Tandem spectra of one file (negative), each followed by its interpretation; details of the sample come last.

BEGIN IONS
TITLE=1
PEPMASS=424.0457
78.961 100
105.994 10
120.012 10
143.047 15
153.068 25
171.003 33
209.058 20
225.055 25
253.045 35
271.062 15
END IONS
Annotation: Ion formula probably C11H16N5O9P2-. This scan alone may not settle the call. RT 7.5 min.
Chance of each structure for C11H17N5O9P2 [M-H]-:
  CNc1ncnc2c1ncn2C1CC(OP(=O)(O)O)C(COP(=O)(O)O)O1 0.27
  Nc1ncnc2c1ncn2C1CC(COP(=O)(O)OP(=O)(O)O)C(O)C1O 0.06
  not listed 0.67
Fragment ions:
  78.961: O3P-
  271.062: C9H12N4O4P-

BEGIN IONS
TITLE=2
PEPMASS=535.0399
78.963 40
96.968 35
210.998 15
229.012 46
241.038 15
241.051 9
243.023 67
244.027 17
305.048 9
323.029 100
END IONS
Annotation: Likely formula C14H22N2O16P2 ([M-H]-, ion C14H21N2O16P2-). This scan alone may not settle the call. RT 7.5 min.
Chance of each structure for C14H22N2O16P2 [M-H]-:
  UDP-xylose, O=c1nc(O)ccn1C1OC(COP(=O)(O)OP(=O)(O)OC2OCC(O)C(O)C2O)C(O)C1O 0.30
  O=c1ccn(C2OC(COP(=O)(O)OP(=O)(O)OC3OC(CO)C(O)C3O)C(O)C2O)c(=O)[nH]1 0.19
  Uridine 5'-(alpha-apio-furanosyl pyrophosphate), O=c1ccn(C2OC(COP(=O)(O)OP(=O)(O)OC3OCC(O)(CO)C3O)C(O)C2O)c(=O)[nH]1 0.07
  O=c1ccn(C2OC(COP(=O)(O)OP(=O)(O)OCC3OC(O)C(O)C3O)C(O)C2O)c(=O)[nH]1 0.03
  not listed 0.41
Fragment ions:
  96.968: H2O4P-

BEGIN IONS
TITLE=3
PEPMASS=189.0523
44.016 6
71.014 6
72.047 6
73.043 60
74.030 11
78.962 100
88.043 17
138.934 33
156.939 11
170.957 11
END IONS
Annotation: The ion is C6H9N2O5-. Some main peaks are unassigned, so the spectrum may be mixed. RT 7.5 min.

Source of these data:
Organism or sample type: Homo sapiens
Instrument: ABI Sciex 6600 TripleTOF
Sample: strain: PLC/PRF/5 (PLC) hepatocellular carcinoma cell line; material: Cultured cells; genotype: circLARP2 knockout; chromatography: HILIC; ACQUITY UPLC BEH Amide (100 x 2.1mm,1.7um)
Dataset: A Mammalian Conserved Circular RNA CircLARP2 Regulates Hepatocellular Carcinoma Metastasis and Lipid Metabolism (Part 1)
